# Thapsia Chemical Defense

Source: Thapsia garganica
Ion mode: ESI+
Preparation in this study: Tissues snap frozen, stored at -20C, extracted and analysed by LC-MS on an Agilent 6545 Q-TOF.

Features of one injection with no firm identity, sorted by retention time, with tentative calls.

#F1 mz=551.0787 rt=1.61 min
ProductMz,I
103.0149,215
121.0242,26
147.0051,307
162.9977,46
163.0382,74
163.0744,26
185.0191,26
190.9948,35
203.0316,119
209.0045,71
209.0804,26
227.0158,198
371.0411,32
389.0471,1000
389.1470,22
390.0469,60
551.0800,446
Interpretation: Tentatively O=C(C=Cc1ccc(O)c(O)c1)OC1C=C(C(=O)O)OC(C(=O)O)C1OC(=O)C=Cc1ccc(O)c(O)c1 (C25H20O13, [M+Na]+).
Peaks: 103.0149 C5H4NaO+; 147.0051 C6H4NaO3+; 163.0382 C9H7O3+; 209.0045 C7H6NaO6+; 227.0158 C7H8NaO7+; 551.0800 precursor
Possible structures for C25H20O13 [M+Na]+ (probability): O=C(C=Cc1ccc(O)c(O)c1)OC1C=C(C(=O)O)OC(C(=O)O)C1OC(=O)C=Cc1ccc(O)c(O)c1, p=0.53; O=C(O)C=C(OC(=O)C=Cc1ccc(O)c(O)c1)C(C=C(O)C(=O)O)OC(=O)C=Cc1ccc(O)c(O)c1 (in silico), p=0.09; not listed, p=0.38

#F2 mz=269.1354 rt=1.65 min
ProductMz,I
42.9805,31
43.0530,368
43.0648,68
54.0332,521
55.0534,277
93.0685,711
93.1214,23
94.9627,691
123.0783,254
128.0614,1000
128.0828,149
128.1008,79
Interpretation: Tentative composition C12H22NaO5+. Another ion of the same compound would help confirm this.
Peaks: 43.0530 C3H7+; 55.0534 C4H7+; 93.0685 C7H9+; 123.0783 C6H12NaO+; 128.0614 C10H8+•

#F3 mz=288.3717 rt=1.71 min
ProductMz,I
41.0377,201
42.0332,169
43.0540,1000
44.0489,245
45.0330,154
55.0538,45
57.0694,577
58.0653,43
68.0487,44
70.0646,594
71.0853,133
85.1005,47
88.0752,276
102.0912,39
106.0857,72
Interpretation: Low-mass fragments fit 88.0752 C4H10NO+, 71.0853 C5H11+, 70.0646 C4H8N+, 57.0694 C4H9+, 45.0330 C2H5O+, 44.0489 C2H6N+, 43.0540 C3H7+, 42.0332 C2H4N+, 41.0377 C3H5+.

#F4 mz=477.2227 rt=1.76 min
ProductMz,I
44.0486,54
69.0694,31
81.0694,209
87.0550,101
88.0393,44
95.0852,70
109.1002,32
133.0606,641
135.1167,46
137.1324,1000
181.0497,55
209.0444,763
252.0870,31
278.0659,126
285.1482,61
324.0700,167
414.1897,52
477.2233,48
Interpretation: Ion C24H33N2O8+, likely [M+H]+ of C24H32N2O8; structure open. This scan alone may not settle the call.
Peaks: 44.0486 C2H6N+; 81.0694 C6H9+; 87.0550 C3H7N2O+; 88.0393 C3H6NO2+; 95.0852 C7H11+; 133.0606 C4H9N2O3+; 135.1167 C10H15+; 137.1324 C10H17+; 181.0497 C9H9O4+; 209.0444 C10H9O5+; 278.0659 C13H12NO6+; 285.1482 C18H21O3+; 324.0700 C14H14NO8+; 414.1897 C23H28NO6+ loss of CH5NO2; 477.2233 precursor

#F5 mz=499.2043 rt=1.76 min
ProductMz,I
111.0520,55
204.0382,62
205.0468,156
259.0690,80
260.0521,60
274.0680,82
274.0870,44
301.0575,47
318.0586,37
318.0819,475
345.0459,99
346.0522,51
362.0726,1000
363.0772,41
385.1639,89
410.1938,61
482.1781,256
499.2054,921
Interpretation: Tentative composition C24H32N2NaO8+. Another ion of the same compound would help confirm this.

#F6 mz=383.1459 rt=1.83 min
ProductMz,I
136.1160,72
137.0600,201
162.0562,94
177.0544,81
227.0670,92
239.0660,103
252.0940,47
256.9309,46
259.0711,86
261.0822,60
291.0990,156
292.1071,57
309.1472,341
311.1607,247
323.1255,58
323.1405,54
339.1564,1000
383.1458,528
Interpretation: Tentative composition C20H24NaO6+.
Peaks: 137.0600 C8H9O2+; 177.0544 C10H9O3+; 227.0670 C12H12NaO3+; 239.0660 C13H12NaO3+; 309.1472 C20H21O3+ loss of H3NaO3; 339.1564 C19H24NaO4+ loss of CO2; 383.1458 precursor

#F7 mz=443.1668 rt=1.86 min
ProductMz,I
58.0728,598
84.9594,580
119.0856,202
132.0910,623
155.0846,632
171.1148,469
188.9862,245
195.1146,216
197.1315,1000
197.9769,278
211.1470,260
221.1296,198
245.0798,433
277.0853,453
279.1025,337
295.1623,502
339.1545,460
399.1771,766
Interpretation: Tentative composition C22H28NaO8+.
Peaks: 119.0856 C9H11+; 155.0846 C12H11+; 197.1315 C15H17+; 197.9769 C5H3NaO7+•; 211.1470 C16H19+; 245.0798 C14H13O4+; 279.1025 C9H20NaO8+; 339.1545 C19H24NaO4+; 399.1771 C21H28NaO6+ loss of CO2

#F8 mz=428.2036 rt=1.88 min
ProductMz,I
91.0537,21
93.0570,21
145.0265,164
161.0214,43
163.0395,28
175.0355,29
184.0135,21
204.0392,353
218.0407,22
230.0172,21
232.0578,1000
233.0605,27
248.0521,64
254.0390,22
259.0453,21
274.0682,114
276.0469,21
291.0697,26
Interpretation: Tentative composition C22H31NNaO6+. Another ion of the same compound would help confirm this.
Peaks: 161.0214 C9H5O3+; 204.0392 C9H9NaO4+•; 248.0521 C10H11NNaO5+

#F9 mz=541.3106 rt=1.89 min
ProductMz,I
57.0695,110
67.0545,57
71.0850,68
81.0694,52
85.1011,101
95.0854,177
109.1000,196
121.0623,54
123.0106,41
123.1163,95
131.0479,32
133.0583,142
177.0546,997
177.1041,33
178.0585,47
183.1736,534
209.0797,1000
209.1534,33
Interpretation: Low-mass fragments fit 123.1163 C9H15+, 95.0854 C7H11+, 85.1011 C6H13+, 81.0694 C6H9+, 71.0850 C5H11+, 67.0545 C5H7+, 57.0695 C4H9+.

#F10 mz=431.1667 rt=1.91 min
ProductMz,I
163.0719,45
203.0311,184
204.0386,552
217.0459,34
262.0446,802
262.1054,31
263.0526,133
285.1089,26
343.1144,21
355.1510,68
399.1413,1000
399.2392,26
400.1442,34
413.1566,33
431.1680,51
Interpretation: Ion C21H28NaO8+, likely [M+Na]+ of C21H28O8; structure open.
Peaks: 163.0719 C8H12NaO2+; 203.0311 C9H8NaO4+; 204.0386 C9H9NaO4+•; 399.1413 C20H24NaO7+ loss of CH4O; 431.1680 precursor

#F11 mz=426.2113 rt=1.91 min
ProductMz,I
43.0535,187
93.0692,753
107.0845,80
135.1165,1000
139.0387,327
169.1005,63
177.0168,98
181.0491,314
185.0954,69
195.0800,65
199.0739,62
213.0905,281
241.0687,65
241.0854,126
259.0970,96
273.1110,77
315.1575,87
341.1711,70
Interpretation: Ion C21H32NO8+, likely [M+NH4]+ of C21H28O8; structure open.
Peaks: 43.0535 C3H7+; 93.0692 C7H9+; 107.0845 C8H11+; 135.1165 C10H15+; 139.0387 C7H7O3+; 169.1005 C13H13+; 177.0168 C9H5O4+; 181.0491 C9H9O4+; 185.0954 C13H13O+; 195.0800 C14H11O+; 199.0739 C13H11O2+; 213.0905 C14H13O2+; 241.0687 C11H13O6+; 315.1575 C19H23O4+

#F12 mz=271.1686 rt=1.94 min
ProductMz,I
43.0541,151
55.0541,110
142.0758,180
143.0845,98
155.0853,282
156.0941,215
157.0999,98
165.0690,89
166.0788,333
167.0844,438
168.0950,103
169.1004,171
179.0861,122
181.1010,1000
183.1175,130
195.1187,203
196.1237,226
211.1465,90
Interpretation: Ion C18H23O2+, likely [M+H]+ of C18H22O2; structure open.
Peaks: 43.0541 C3H7+; 55.0541 C4H7+; 142.0758 C11H10+•; 143.0845 C11H11+; 155.0853 C12H11+; 167.0844 C13H11+; 169.1004 C13H13+; 181.1010 C14H13+ loss of C4H10O2; 196.1237 C15H16+•; 211.1465 C16H19+ loss of C2H4O2

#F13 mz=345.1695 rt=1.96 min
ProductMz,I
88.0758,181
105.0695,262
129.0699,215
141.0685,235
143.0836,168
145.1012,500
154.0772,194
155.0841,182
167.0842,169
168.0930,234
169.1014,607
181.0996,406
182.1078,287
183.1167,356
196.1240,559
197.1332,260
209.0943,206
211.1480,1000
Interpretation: Losses from the precursor: C6H10O5 to 183.1167. Low-mass fragments fit 169.1014 C13H13+, 145.1012 C11H13+, 129.0699 C10H9+, 105.0695 C8H9+, 88.0758 C4H10NO+.

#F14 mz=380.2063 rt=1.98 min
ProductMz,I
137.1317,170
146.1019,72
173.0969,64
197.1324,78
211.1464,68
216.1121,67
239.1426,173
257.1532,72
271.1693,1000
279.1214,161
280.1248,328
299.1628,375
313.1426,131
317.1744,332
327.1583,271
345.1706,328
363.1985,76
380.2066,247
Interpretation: Tentative composition C20H30NO6+.
Peaks: 137.1317 C10H17+; 197.1324 C15H17+; 211.1464 C16H19+; 239.1426 C17H19O+; 257.1532 C17H21O2+; 271.1693 C18H23O2+; 279.1214 C15H19O5+; 299.1628 C19H23O3+ loss of CH7NO3; 313.1426 C19H21O4+ loss of CH9NO2; 317.1744 C19H25O4+ loss of CH5NO2; 327.1583 C20H23O4+ loss of 2 H2O + NH3; 345.1706 C20H25O5+ loss of H2O + NH3; 380.2066 precursor
Possible structures for C20H26O6 [M+NH4]+ (probability): C=CC1(C)CCC2C(C)(C)C3C=C(CC(=O)OC)C2(OC3=O)C1C(=O)O, p=0.15; gibberellin A25, C=C1CC23CC1CCC2C1(C(=O)O)CCCC(C)(C(=O)O)C1C3C(=O)O, p=0.09; C=C1CC23CC1CCC2C12CC(OC)C(O)C(C)(C(=O)O1)C2C3C(=O)O, p=0.07; not listed, p=0.69

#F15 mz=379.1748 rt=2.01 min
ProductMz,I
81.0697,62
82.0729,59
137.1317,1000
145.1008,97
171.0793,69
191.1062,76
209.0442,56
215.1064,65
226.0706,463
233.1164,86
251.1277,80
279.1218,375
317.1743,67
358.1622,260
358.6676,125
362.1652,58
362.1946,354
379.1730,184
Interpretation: Ion C20H27O7+, likely [M+H]+ of C20H26O7; structure open.
Peaks: 81.0697 C6H9+; 137.1317 C10H17+; 145.1008 C11H13+; 171.0793 C12H11O+; 191.1062 C12H15O2+; 209.0442 C10H9O5+; 215.1064 C14H15O2+; 233.1164 C14H17O3+; 251.1277 C14H19O4+; 279.1218 C15H19O5+; 317.1743 C19H25O4+ loss of CH2O3; 379.1730 precursor
Possible structures for C20H26O7 [M+H]+ (probability): C=C1C(=O)OC2C1C(OC(=O)C(C)=CC)CC(C)=C1C(O)C(O)C(C)(O)C12, p=0.10; Compositae, C=C1C(=O)OC2C1C(OC(=O)C(C)=CC)CC(C)(O)C13CCC(C)(OO1)C23, p=0.05; not listed, p=0.85

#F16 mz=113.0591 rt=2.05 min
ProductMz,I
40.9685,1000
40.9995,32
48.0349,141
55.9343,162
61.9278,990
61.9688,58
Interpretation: Tentative composition C6H9O2+. This scan alone may not settle the call. Some main peaks are unassigned, so the spectrum may be mixed.

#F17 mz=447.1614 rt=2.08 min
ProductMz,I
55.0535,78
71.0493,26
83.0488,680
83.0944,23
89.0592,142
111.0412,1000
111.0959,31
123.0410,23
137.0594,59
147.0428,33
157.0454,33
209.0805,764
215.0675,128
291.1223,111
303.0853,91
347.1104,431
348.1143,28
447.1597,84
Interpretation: Ion C21H28NaO9+, likely [M+Na]+ of C21H28O9; structure open.
Peaks: 55.0535 C4H7+; 83.0488 C5H7O+; 89.0592 C4H9O2+; 111.0412 C4H8NaO2+; 137.0594 C8H9O2+; 209.0805 C11H13O4+; 215.0675 C11H12NaO3+; 291.1223 C16H19O5+; 303.0853 C16H15O6+; 447.1597 precursor
Possible structures for C21H28O9 [M+Na]+ (probability): CC=C(C)C(=O)OC(c1cc(OC)c2c(c1)OCO2)C(C)OC(=O)C(C)(O)C(C)O (in silico), p=0.16; not listed, p=0.84

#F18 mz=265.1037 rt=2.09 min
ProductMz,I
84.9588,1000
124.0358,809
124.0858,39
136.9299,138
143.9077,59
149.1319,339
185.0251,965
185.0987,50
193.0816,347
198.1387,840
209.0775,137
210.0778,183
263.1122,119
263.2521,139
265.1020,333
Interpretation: Tentative composition C12H18NaO5+. This scan alone may not settle the call. Some main peaks are unassigned, so the spectrum may be mixed.

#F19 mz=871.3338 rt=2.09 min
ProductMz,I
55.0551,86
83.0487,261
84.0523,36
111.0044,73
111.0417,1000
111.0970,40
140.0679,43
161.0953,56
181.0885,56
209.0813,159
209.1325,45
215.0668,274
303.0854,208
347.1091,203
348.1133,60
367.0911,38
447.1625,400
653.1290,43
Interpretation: Tentative composition C42H56NaO18+. Likely class: Benzodioxoles.
Peaks: 55.0551 C4H7+; 83.0487 C5H7O+; 111.0044 C3H4NaO3+; 111.0417 C4H8NaO2+; 161.0953 C11H13O+; 209.0813 C11H13O4+; 209.1325 C16H17+; 215.0668 C11H12NaO3+; 303.0854 C16H15O6+
Possible structures for C21H28O9 [2M+Na]+ (probability): CC=C(C)C(=O)OC(c1cc(OC)c2c(c1)OCO2)C(C)OC(=O)C(C)(O)C(C)O (in silico), p=0.16; not listed, p=0.84

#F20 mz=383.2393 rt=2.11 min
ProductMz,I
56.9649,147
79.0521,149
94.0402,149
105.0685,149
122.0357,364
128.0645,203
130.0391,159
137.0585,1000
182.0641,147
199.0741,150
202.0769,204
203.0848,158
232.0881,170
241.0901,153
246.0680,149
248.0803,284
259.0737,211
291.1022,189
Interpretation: The ion is C19H36NaO6+. Another ion of the same compound would help confirm this.

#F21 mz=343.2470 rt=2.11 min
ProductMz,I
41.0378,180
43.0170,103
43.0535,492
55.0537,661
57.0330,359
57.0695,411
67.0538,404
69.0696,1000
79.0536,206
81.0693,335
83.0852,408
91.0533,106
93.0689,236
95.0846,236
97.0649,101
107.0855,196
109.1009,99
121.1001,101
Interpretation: Ion C19H35O5+, likely [M+H]+ of C19H34O5; structure open. This scan alone may not settle the call.
Peaks: 41.0378 C3H5+; 43.0170 C2H3O+; 43.0535 C3H7+; 55.0537 C4H7+; 57.0330 C3H5O+; 57.0695 C4H9+; 67.0538 C5H7+; 69.0696 C5H9+; 79.0536 C6H7+; 81.0693 C6H9+; 83.0852 C6H11+; 91.0533 C7H7+; 93.0689 C7H9+; 95.0846 C7H11+; 97.0649 C6H9O+; 107.0855 C8H11+; 109.1009 C8H13+; 121.1001 C9H13+

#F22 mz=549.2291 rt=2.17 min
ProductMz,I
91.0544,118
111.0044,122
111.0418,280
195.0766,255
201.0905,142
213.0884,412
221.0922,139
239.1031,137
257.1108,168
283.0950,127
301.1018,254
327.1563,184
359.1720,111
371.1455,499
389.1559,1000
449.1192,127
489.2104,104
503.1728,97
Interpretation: Ion C26H38NaO11+, likely [M+Na]+ of C26H38O11; structure open.
Peaks: 91.0544 C7H7+; 111.0044 C3H4NaO3+; 111.0418 C4H8NaO2+; 195.0766 C12H12NaO+; 201.0905 C13H13O2+; 213.0884 C12H14NaO2+; 221.0922 C14H14NaO+; 239.1031 C14H16NaO2+; 283.0950 C17H15O4+; 371.1455 C19H24NaO6+

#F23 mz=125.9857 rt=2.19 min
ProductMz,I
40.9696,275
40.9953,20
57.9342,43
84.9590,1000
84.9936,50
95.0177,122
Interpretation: Likely inorganic or metal-containing ion.

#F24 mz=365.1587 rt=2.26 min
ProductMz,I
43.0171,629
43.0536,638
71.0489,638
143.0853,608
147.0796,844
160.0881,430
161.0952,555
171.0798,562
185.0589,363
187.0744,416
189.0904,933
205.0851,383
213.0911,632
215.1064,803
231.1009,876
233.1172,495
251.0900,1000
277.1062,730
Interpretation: Ion C19H25O7+, likely [M+H]+ of C19H24O7; structure open.
Peaks: 43.0171 C2H3O+; 43.0536 C3H7+; 71.0489 C4H7O+; 143.0853 C11H11+; 147.0796 C10H11O+; 160.0881 C11H12O+•; 161.0952 C11H13O+; 171.0798 C12H11O+; 185.0589 C12H9O2+; 187.0744 C12H11O2+; 189.0904 C12H13O2+; 205.0851 C12H13O3+; 213.0911 C14H13O2+; 215.1064 C14H15O2+; 231.1009 C14H15O3+; 233.1172 C14H17O3+; 251.0900 C13H15O5+; 277.1062 C15H17O5+ loss of C4H8O2

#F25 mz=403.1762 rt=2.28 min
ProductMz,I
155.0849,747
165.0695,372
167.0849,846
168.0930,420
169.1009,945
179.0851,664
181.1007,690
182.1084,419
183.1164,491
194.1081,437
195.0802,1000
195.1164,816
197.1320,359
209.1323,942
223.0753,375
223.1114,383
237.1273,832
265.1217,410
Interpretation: Tentative composition C22H27O7+. Another ion of the same compound would help confirm this.
Peaks: 155.0849 C12H11+; 165.0695 C13H9+; 167.0849 C13H11+; 168.0930 C13H12+•; 169.1009 C13H13+; 179.0851 C14H11+; 181.1007 C14H13+; 182.1084 C14H14+•; 183.1164 C14H15+; 194.1081 C15H14+•; 195.0802 C14H11O+; 195.1164 C15H15+; 197.1320 C15H17+; 209.1323 C16H17+; 223.0753 C15H11O2+; 223.1114 C16H15O+; 237.1273 C17H17O+; 265.1217 C18H17O2+
